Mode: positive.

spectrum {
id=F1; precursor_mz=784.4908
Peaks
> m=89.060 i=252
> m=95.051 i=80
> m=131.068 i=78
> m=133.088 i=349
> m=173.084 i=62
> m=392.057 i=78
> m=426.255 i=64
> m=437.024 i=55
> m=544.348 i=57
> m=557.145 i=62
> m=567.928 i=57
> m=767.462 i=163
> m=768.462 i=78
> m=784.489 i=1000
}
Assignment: Best ion formula, uncertain: C34H74NO18+. Class: Organooxygen compounds. Retention 193 s.
Peak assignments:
784.489 C34H74NO18+ precursor
768.462 C33H70NO18+ loss of CH4
767.462 C34H71O18+ loss of NH3
426.255 C30H34O2+•
173.084 C11H11NO+•
89.060 C4H9O2+

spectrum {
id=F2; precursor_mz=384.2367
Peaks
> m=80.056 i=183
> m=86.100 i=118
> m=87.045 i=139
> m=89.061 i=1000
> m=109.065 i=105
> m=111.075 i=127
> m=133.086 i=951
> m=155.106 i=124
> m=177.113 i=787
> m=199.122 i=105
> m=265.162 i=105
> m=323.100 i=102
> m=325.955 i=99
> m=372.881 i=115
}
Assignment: Best ion formula, uncertain: C20H34NO6+. This scan alone may not settle the call. Retention 193 s.

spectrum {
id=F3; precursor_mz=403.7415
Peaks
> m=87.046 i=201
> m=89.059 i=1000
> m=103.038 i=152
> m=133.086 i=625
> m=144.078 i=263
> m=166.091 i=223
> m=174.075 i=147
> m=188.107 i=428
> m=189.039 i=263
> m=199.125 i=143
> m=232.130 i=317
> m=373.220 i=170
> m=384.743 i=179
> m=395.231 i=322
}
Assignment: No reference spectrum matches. No confident formula. Small ions: 133.086 C6H13O3+, 103.038 C4H7O3+, 89.059 C4H9O2+. Retention 194 s.

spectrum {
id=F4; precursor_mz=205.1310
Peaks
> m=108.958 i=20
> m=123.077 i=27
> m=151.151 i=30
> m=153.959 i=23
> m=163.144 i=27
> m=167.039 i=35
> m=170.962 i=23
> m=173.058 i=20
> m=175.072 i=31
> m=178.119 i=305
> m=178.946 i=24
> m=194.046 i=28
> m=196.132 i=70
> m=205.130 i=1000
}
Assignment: The ion is C10H18N2NaO+. This scan alone may not settle the call. Retention 194 s.
Peak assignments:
205.130 C10H18N2NaO+ precursor
178.119 C9H17NNaO+ loss of HCN

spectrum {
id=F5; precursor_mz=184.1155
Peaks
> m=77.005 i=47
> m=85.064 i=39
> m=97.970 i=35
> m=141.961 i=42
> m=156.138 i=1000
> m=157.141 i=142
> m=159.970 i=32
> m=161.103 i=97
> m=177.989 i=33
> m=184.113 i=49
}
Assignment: Reads as inorganic or metal-containing ion. This scan alone may not settle the call. Retention 197 s.

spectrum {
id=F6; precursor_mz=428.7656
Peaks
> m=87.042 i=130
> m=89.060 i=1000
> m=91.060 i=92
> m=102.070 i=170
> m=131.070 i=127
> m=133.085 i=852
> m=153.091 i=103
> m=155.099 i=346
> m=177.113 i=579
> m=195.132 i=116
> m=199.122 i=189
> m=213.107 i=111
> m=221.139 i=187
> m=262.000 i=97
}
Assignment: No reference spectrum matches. No confident formula. Small ions: 131.070 C6H11O3+, 89.060 C4H9O2+. Retention 199 s.

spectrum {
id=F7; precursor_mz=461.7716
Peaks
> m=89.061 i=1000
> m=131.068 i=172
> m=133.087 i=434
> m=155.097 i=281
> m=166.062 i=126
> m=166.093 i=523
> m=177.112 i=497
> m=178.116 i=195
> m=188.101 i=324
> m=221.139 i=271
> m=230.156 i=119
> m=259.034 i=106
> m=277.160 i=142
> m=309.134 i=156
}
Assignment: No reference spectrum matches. No confident formula. Retention 202 s.

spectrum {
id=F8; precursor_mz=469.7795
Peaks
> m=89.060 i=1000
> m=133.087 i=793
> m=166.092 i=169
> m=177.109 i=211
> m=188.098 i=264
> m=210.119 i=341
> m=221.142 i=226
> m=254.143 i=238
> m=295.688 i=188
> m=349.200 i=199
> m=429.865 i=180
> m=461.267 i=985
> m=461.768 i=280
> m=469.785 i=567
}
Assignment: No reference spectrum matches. No confident formula. Small ions: 89.060 C4H9O2+. Retention 202 s.

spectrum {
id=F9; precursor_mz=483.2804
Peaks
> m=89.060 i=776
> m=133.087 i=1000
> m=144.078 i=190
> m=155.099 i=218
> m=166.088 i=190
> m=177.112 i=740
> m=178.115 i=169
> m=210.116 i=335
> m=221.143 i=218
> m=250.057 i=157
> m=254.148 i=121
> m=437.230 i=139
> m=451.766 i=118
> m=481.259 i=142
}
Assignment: Best ion formula, uncertain: C22H43O11+. Another ion of the same compound would help confirm this. Retention 204 s.

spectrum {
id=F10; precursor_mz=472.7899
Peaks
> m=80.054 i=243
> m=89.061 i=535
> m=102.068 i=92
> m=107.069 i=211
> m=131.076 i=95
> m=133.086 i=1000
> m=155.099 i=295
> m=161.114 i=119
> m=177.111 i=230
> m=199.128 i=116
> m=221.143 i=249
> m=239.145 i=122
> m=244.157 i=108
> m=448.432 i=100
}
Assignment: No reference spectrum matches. No confident formula. Small ions: 133.086 C6H13O3+, 107.069 C4H11O3+, 89.061 C4H9O2+. Retention 204 s.

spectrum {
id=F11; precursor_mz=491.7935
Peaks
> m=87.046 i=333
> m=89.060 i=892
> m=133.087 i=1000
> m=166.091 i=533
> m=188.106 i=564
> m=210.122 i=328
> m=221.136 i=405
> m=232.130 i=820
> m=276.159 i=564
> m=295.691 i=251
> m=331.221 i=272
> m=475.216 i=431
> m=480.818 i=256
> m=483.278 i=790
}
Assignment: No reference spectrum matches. No confident formula. Small ions: 89.060 C4H9O2+. Retention 205 s.

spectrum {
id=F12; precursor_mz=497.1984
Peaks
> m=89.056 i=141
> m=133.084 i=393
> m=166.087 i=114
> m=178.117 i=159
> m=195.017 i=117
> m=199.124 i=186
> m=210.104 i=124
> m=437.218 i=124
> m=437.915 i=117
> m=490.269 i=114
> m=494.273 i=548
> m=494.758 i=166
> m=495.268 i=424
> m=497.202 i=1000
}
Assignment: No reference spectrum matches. No confident formula. Small ions: 166.087 C9H12NO2+. Retention 205 s.

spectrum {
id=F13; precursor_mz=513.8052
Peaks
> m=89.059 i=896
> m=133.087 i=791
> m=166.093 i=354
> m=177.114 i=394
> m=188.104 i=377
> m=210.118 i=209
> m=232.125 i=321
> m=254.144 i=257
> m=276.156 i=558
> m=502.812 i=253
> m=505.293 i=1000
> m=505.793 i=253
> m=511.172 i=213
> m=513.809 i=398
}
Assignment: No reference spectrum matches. No confident formula. Small ions: 133.087 C6H13O3+, 89.059 C4H9O2+. Retention 207 s.

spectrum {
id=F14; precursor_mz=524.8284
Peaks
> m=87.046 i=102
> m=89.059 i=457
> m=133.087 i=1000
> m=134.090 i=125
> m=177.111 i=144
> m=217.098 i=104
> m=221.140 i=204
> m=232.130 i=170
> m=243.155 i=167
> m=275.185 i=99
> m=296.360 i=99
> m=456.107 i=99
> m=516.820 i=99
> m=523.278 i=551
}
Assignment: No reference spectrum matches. No confident formula. Small ions: 133.087 C6H13O3+, 89.059 C4H9O2+. Retention 209 s.

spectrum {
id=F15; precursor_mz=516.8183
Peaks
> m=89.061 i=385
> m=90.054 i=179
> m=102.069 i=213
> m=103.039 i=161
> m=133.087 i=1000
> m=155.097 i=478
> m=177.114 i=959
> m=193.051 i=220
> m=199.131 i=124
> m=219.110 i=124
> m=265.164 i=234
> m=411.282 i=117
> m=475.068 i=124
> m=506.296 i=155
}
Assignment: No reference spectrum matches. No confident formula. Small ions: 103.039 C4H7O3+, 90.054 C3H8NO2+. Retention 209 s.

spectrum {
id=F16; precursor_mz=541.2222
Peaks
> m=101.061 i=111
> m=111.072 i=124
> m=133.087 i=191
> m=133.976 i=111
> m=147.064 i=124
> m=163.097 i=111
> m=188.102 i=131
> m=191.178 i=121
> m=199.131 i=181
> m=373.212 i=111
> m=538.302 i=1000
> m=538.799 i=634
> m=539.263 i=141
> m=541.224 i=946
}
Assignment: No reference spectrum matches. No confident formula. Retention 210 s.

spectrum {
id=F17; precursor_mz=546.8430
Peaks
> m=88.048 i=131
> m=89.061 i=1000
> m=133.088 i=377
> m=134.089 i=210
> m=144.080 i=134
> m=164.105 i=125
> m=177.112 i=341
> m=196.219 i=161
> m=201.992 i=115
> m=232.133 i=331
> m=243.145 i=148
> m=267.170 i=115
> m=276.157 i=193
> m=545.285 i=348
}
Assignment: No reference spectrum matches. No confident formula. Small ions: 144.080 C10H10N+, 89.061 C4H9O2+. Retention 211 s.

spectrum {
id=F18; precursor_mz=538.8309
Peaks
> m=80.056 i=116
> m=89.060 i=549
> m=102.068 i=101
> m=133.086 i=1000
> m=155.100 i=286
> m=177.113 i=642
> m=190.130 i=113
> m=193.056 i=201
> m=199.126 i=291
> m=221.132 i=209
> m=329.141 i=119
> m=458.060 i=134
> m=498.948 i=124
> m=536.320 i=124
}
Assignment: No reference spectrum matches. No confident formula. Small ions: 133.086 C6H13O3+, 89.060 C4H9O2+. Retention 212 s.

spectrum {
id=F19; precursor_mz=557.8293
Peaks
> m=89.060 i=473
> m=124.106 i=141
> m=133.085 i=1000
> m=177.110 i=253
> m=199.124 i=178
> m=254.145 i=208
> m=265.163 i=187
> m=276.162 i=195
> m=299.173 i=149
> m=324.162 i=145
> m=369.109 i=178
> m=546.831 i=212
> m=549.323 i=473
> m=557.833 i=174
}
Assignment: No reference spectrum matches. No confident formula. Small ions: 89.060 C4H9O2+. Retention 212 s.

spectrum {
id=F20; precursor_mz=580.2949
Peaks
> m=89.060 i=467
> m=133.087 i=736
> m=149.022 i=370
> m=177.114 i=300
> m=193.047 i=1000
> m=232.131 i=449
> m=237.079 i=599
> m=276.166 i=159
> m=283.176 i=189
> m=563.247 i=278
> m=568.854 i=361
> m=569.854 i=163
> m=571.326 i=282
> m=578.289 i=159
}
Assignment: Best ion formula, uncertain: C26H46NO13+. This scan alone may not settle the call. Retention 212 s.

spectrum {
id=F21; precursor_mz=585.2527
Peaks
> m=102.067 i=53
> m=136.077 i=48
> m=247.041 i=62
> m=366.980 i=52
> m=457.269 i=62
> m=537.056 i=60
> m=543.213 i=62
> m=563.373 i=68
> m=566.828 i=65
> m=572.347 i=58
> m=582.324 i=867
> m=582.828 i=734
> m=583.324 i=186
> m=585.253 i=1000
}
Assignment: Best ion formula, uncertain: C26H42NaO13+. Another ion of the same compound would help confirm this. Much of the strong signal is not assigned to this ion. Retention 213 s.

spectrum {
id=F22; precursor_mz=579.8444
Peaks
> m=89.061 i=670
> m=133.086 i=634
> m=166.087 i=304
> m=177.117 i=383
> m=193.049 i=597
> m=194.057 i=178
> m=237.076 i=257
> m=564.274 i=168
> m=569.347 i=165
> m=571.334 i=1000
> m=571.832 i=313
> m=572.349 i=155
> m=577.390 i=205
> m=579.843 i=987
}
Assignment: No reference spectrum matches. No confident formula. Small ions: 166.087 C9H12NO2+, 133.086 C6H13O3+. Retention 214 s.

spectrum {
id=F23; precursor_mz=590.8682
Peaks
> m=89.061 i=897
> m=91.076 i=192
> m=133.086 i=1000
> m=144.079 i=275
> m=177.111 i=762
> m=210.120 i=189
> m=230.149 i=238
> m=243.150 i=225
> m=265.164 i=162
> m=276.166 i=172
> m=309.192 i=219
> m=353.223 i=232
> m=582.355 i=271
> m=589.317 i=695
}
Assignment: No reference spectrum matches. No confident formula. Small ions: 133.086 C6H13O3+, 91.076 C4H11O2+. Retention 215 s.

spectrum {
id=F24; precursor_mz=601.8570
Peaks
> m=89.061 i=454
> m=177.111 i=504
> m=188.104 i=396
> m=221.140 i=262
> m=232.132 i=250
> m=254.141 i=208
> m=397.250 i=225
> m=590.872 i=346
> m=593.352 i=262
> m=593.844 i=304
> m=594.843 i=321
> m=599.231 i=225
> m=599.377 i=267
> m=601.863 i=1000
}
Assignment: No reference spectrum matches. No confident formula. Retention 216 s.

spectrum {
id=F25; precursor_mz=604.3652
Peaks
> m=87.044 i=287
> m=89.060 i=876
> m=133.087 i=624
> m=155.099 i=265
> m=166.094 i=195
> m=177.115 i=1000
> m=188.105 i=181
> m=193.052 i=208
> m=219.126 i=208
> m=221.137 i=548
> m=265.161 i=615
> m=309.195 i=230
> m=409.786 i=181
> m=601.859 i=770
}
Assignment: Best ion formula, uncertain: C30H54NO11+. This scan alone may not settle the call. Retention 216 s.

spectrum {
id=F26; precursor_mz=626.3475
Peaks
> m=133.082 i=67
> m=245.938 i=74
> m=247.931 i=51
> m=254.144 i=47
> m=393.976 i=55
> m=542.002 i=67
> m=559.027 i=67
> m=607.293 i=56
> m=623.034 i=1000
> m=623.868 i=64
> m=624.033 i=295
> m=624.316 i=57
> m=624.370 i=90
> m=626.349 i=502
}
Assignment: The ion is C30H53NNaO11+. Another ion of the same compound would help confirm this. Much of the strong signal is not assigned to this ion. Retention 217 s.

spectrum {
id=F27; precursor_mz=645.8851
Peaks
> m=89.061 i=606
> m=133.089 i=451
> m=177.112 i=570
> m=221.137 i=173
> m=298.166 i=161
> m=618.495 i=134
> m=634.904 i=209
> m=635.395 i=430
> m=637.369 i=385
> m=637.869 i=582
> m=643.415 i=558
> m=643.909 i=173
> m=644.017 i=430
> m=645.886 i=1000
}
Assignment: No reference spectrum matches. No confident formula. Retention 219 s.

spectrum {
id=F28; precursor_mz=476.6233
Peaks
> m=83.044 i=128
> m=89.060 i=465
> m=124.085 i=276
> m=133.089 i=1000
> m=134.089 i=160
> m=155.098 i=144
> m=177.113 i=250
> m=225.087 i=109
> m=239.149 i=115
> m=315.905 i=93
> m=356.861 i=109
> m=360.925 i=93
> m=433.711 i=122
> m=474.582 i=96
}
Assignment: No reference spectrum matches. No confident formula. Small ions: 89.060 C4H9O2+. Retention 226 s.

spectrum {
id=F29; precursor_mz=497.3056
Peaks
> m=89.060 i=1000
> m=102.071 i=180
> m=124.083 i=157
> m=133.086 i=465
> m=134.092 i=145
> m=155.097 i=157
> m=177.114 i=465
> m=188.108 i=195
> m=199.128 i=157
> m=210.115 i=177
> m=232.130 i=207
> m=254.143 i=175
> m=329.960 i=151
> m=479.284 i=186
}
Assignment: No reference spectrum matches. No confident formula. Small ions: 133.086 C6H13O3+, 89.060 C4H9O2+. Retention 227 s.

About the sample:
Organism or sample type: Homo sapiens
Acquired on: maXis
Study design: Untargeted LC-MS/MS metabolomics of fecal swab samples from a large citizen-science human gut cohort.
Material: feces
Extract: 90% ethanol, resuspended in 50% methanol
Data set: AmericanGut3K dataset
